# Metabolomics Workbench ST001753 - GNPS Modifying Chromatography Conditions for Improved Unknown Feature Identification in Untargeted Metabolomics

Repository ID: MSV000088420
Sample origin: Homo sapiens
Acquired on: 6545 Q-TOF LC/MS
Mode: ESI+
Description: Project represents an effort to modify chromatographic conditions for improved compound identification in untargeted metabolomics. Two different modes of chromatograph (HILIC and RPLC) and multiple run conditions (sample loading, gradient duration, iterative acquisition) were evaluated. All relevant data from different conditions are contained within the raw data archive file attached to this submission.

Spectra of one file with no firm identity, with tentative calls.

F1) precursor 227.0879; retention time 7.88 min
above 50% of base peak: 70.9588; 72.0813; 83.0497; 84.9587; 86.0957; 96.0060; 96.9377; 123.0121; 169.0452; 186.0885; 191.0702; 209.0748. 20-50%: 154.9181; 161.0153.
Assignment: Low-mass fragments fit 83.0497 C5H7O+. No confident formula. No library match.

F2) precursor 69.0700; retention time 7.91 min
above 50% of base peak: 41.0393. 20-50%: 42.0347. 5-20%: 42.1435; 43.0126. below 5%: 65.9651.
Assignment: Ion formula probably C5H9+.
Peaks:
  41.0393: C3H5+ loss of C2H4

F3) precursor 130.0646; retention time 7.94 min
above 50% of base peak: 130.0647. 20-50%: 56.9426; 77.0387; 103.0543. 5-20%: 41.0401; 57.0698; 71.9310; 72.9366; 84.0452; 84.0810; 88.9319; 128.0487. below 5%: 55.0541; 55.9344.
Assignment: Ion formula C9H8N+; adduct and structure open.

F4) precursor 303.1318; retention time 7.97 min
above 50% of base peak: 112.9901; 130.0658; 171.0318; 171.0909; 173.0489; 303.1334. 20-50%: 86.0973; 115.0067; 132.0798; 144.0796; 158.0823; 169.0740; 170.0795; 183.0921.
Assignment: Neutral losses: C5H8O4 to 171.0909. Low-mass fragments fit 130.0658 C9H8N+, 86.0973 C5H12N+. Possible markers: 130.0658 (indole methylene). No confident formula. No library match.

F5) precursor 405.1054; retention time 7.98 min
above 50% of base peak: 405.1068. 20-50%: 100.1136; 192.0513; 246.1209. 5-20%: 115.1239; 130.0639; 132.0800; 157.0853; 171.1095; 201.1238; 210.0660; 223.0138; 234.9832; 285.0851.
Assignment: Low-mass fragments fit 132.0800 C9H10N+, 115.1239 C6H15N2+. No confident formula. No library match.

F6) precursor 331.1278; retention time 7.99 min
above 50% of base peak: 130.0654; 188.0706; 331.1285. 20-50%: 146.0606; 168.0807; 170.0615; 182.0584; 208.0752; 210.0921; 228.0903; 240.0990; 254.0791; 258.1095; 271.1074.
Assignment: Likely formula C17H18N2O5 ([M+H]+, ion C17H19N2O5+).
Peaks:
  130.0654: C9H8N+
  146.0606: C9H8NO+ loss of C8H11NO4
  168.0807: C12H10N+ loss of C5H9NO5
  182.0584: C12H8NO+ loss of C5H11NO4
  188.0706: C11H10NO2+ loss of C6H9NO3
  208.0752: C14H10NO+ loss of C3H9NO4
  210.0921: C14H12NO+ loss of C3H7NO4
  228.0903: C13H12N2O2+•
  240.0990: C12H16O5+•
  254.0791: C15H12NO3+ loss of C2H7NO2
  271.1074: C15H15N2O3+ loss of C2H4O2
  331.1285: precursor

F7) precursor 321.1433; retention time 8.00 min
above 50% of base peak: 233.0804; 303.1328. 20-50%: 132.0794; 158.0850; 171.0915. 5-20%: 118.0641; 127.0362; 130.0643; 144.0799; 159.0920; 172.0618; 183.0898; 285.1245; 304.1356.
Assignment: Ion formula probably C16H21N2O5+.
Structure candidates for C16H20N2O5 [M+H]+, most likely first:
  Cc1ccc2cccc(NCC(=O)C(O)C(O)C(O)CO)c2n1 (in silico): 11%
  Cc1ncc(CO)c(Cc2nc(C)c(O)c(CO)c2CO)c1O: 4%
  none of these: 85%
Peaks:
  118.0641: C8H8N+
  130.0643: C9H8N+ loss of C7H13NO5
  132.0794: C9H10N+ loss of C7H11NO5
  144.0799: C10H10N+ loss of C6H11NO5
  159.0920: C10H11N2+ loss of C6H10O5
  171.0915: C11H11N2+ loss of C5H10O5
  183.0898: C12H11N2+ loss of C4H10O5
  233.0804: C13H13O4+ loss of C3H8N2O
  285.1245: C16H17N2O3+ loss of 2 H2O
  303.1328: C16H19N2O4+ loss of H2O

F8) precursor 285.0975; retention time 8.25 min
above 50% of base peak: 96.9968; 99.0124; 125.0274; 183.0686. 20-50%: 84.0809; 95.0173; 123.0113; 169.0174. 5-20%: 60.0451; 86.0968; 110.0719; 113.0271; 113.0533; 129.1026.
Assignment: Likely calcium adduct ion: CaC10H19N3O4+. A better scan would help confirm this.

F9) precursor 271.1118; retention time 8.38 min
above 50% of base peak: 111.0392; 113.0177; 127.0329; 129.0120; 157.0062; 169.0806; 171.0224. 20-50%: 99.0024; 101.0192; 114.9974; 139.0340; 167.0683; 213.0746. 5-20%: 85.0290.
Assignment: Low-mass fragments fit 85.0290 C4H5O2+. No confident formula. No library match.

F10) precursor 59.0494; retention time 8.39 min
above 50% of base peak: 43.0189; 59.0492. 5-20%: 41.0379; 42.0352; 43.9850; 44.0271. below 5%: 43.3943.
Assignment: Ion formula probably C3H7O+. May be an in-source fragment.
Peaks:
  41.0379: C3H5+ loss of H2O
  43.0189: C2H3O+ loss of CH4
  59.0492: precursor

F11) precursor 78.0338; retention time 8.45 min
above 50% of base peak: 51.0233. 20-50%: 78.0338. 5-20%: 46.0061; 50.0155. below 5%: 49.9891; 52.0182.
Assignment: Ion formula probably C5H4N+.
Peaks:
  50.0155: C4H2+•
  51.0233: C4H3+ loss of HCN
  78.0338: precursor

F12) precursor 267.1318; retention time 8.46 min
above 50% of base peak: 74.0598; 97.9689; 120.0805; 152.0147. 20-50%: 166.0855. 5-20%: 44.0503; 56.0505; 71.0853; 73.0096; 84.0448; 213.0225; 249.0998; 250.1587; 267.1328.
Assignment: Low-mass fragments fit 120.0805 C8H10N+, 84.0448 C4H6NO+, 74.0598 C3H8NO+, 71.0853 C5H11+, 56.0505 C3H6N+, 44.0503 C2H6N+. Possible markers: 120.0805 (phenylalanine immonium), 84.0448 (glutamate or glutamine fragment). No confident formula. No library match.

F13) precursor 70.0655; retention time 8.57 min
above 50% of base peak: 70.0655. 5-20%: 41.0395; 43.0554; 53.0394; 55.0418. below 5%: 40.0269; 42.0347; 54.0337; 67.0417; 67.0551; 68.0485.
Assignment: Likely formula C4H7N ([M+H]+, ion C4H8N+).
Peaks:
  41.0395: C3H5+ loss of CH3N
  42.0347: C2H4N+ loss of C2H4
  43.0554: C3H7+ loss of HCN
  53.0394: C4H5+ loss of NH3
  54.0337: C3H4N+ loss of CH4
  70.0655: precursor

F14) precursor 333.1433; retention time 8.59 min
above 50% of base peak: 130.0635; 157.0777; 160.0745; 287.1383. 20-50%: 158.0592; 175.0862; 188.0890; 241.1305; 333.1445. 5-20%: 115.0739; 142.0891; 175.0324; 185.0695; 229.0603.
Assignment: Likely formula C17H20N2O5 ([M+H]+, ion C17H21N2O5+).

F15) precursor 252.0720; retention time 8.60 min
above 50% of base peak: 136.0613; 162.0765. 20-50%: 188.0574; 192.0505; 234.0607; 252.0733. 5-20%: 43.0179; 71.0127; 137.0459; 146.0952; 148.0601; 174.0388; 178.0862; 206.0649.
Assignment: Likely formula C9H9N5O4 ([M+H]+, ion C9H10N5O4+).
Structure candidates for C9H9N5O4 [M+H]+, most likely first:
  2-(9H-purin-6-ylamino)butanedioic acid, O=C(O)CC(Nc1ncnc2[nH]cnc12)C(=O)O: 17%
  none of these: 83%
Peaks:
  43.0179: C2H3O+
  71.0127: C3H3O2+ loss of C6H7N5O2
  137.0459: C5H5N4O+ loss of C4H5NO3
  162.0765: C7H8N5+ loss of C2H2O4
  174.0388: C4H6N4O4+•
  188.0574: C8H6N5O+ loss of CH2O2 + H2O
  192.0505: C7H6N5O2+ loss of C2H4O2
  234.0607: C9H8N5O3+ loss of H2O
  252.0733: precursor

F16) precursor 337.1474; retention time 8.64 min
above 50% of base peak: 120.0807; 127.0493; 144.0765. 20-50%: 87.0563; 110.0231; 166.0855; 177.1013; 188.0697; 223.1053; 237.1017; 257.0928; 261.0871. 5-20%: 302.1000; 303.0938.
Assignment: Likely Asn-Gly-Phe, NC(=O)CC(N)C(=O)NCC(=O)NC(Cc1ccccc1)C(=O)O or a close isomer (C15H20N4O5, [M+H]+). Class: Polypeptides.
Structure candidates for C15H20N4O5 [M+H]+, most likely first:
  Asn-Gly-Phe, NC(=O)CC(N)C(=O)NCC(=O)NC(Cc1ccccc1)C(=O)O: 71%
  none of these: 29%
Peaks:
  87.0563: C3H7N2O+
  110.0231: C5H4NO2+
  120.0807: C8H10N+
  127.0493: C5H7N2O2+
  144.0765: C5H10N3O2+ loss of C10H11NO3
  166.0855: C9H12NO2+ loss of C6H9N3O3
  177.1013: C10H13N2O+ loss of C5H8N2O4
  188.0697: C11H10NO2+ loss of C4H11N3O3
  257.0928: C14H13N2O3+ loss of CH8N2O2
  261.0871: C13H13N2O4+ loss of C2H8N2O

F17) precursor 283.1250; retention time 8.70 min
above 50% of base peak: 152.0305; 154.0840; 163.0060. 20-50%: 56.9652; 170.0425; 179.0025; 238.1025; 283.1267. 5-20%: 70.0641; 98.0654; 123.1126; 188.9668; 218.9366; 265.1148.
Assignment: Neutral losses: H2O to 265.1148, CH3NO to 238.1025. Low-mass fragments fit 70.0641 C4H8N+. No confident formula. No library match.

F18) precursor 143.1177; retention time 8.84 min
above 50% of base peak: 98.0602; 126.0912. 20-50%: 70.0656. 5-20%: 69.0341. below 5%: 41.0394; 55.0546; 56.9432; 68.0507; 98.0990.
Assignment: [M+H]+ of C7H14N2O, probably 1-(3-aminopropyl)pyrrolidin-2-one, NCCCN1CCCC1=O. Class: Pyrrolidines.
Structure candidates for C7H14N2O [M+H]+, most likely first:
  1-(3-aminopropyl)pyrrolidin-2-one, NCCCN1CCCC1=O: 77%
  none of these: 23%
Peaks:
  69.0341: C4H5O+ loss of C3H10N2
  70.0656: C4H8N+ pyrrolinium (proline/pyrrolidine immonium)
  98.0602: C5H8NO+ loss of C2H7N
  126.0912: C7H12NO+ loss of NH3

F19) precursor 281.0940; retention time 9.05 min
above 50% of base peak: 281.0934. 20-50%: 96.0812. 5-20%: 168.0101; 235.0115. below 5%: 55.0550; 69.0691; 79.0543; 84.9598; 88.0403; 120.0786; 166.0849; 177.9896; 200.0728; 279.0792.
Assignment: Low-mass fragments fit 96.0812 C6H10N+, 88.0403 C3H6NO2+, 69.0691 C5H9+. Candidate ion formulas, none certain: C13H17N2O3S+ (80% of fragment height). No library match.

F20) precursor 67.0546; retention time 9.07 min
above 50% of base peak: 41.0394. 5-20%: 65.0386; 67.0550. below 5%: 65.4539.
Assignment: Ion formula probably C5H7+.
Peaks:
  41.0394: C3H5+ loss of C2H2
  67.0550: precursor

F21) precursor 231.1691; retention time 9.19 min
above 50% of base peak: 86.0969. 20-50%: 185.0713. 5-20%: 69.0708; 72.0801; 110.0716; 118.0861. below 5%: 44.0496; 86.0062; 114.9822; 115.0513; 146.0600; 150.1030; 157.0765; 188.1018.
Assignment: [M+H]+ of C11H22N2O3; a weak lead is H-Ile-Val-OH, CCC(C)C(N)C(=O)NC(C(=O)O)C(C)C or something close to it. Class: Carboxylic acids and derivatives.
Structure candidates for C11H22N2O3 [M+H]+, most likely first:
  H-Ile-Val-OH, CCC(C)C(N)C(=O)NC(C(=O)O)C(C)C: 49%
  Leucylvaline, CC(C)CC(N)C(=O)NC(C(=O)O)C(C)C: 6%
  none of these: 45%
Peaks:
  69.0708: C5H9+ loss of C6H14N2O3
  72.0801: C4H10N+ loss of C7H13NO3
  86.0969: C5H12N+ loss of C6H11NO3
  118.0861: C5H12NO2+ loss of C6H11NO

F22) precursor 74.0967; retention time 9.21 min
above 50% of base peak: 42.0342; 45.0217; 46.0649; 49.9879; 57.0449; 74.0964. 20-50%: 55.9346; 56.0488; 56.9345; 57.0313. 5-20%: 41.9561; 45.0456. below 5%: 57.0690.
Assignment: Ion formula probably C4H12N+. Much of the strong signal is not assigned to this ion.

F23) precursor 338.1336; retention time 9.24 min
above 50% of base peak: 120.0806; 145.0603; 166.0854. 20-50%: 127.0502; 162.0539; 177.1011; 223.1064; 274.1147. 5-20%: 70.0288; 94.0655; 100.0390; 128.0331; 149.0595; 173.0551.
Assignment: [M+H]+ of C15H19N3O6; a weak lead is Asp-Gly-Phe, NC(CC(=O)O)C(=O)NCC(=O)NC(Cc1ccccc1)C(=O)O or something close to it.
Structure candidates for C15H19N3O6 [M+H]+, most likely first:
  Asp-Gly-Phe, NC(CC(=O)O)C(=O)NCC(=O)NC(Cc1ccccc1)C(=O)O: 21%
  none of these: 79%
Peaks:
  70.0288: C3H4NO+
  94.0655: C6H8N+
  100.0390: C4H6NO2+
  120.0806: C8H10N+
  127.0502: C5H7N2O2+
  128.0331: C5H6NO3+
  145.0603: C5H9N2O3+ loss of C10H11NO3
  149.0595: C9H9O2+ loss of C6H11N3O4
  162.0539: C9H8NO2+ loss of C6H12N2O4
  166.0854: C9H12NO2+ loss of C6H8N2O4
  173.0551: C6H9N2O4+ loss of C9H11NO2
  177.1011: C10H13N2O+ loss of C5H7NO5
  223.1064: C11H15N2O3+ loss of C4H5NO3
  274.1147: C11H18N2O6+•

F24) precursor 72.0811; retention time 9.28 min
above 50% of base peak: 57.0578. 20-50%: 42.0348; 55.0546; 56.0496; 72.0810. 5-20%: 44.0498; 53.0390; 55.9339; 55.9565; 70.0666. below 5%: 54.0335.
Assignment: Likely formula C4H9N ([M+H]+, ion C4H10N+).
Peaks:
  42.0348: C2H4N+ loss of C2H6
  44.0498: C2H6N+ loss of C2H4
  55.0546: C4H7+ loss of NH3
  56.0496: C3H6N+ loss of CH4
  72.0810: precursor

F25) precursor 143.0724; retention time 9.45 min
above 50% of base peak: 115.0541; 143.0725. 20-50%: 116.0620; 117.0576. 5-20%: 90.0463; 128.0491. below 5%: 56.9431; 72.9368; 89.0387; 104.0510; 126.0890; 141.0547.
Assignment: Neutral losses: HCN to 116.0620. Low-mass fragments fit 128.0491 C9H6N+, 115.0541 C9H7+, 89.0387 C7H5+. No confident formula. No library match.

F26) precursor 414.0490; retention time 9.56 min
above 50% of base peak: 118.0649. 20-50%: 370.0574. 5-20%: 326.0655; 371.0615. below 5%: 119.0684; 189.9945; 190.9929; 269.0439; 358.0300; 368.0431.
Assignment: Neutral losses: CO2 to 370.0574. Low-mass fragments fit 118.0649 C8H8N+. Candidate ion formulas, none certain: C19H13ClN3O6+ (86% of fragment height). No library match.

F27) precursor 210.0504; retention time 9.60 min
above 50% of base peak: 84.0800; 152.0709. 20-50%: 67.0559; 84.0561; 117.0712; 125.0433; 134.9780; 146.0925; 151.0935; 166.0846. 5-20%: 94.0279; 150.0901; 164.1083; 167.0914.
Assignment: Low-mass fragments fit 84.0800 C5H10N+. Possible markers: 84.0800 (lysine or pipecolate immonium). No confident formula. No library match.

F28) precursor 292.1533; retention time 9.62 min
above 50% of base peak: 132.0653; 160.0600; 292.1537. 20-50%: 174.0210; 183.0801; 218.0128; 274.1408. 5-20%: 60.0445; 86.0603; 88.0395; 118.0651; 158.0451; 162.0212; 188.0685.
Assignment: Ion formula probably C16H22NO4+.
Peaks:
  60.0445: C2H6NO+
  86.0603: C4H8NO+
  88.0395: C3H6NO2+
  118.0651: C8H8N+ loss of C8H14O4
  132.0653: C5H10NO3+ loss of C11H12O
  158.0451: C6H8NO4+ loss of C10H14
  160.0600: C6H10NO4+ loss of C10H12
  183.0801: C13H11O+ loss of C3H11NO3
  292.1537: precursor

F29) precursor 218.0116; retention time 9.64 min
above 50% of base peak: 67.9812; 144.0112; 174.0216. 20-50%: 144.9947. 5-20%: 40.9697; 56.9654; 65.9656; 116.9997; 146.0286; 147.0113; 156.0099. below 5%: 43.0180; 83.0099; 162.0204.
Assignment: Likely calcium adduct ion: CaC9H8NO3+.
